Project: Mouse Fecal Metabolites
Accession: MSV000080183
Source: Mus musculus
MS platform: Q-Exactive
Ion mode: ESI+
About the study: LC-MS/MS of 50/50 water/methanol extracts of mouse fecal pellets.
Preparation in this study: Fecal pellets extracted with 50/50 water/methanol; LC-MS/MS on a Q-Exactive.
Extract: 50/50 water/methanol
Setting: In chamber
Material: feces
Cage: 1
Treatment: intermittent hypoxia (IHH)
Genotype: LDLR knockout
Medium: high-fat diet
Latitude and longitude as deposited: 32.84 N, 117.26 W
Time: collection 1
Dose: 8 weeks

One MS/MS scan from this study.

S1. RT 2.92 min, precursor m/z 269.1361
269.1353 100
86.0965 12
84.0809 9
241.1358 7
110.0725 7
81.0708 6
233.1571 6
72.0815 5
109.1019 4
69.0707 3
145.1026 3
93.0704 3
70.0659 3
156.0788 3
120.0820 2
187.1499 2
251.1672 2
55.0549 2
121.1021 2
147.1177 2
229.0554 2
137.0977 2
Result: Low-mass fragments fit 120.0820 C8H10N+, 109.1019 C8H13+, 93.0704 C7H9+, 86.0965 C5H12N+, 84.0809 C5H10N+, 81.0708 C6H9+, 72.0815 C4H10N+, 70.0659 C4H8N+, 69.0707 C5H9+, 55.0549 C4H7+. Commonly read as 120.0820 (phenylalanine immonium), 86.0965 (leucine or isoleucine immonium), 84.0809 (lysine or pipecolate immonium), though other structures fit. No formula scored well. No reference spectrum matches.
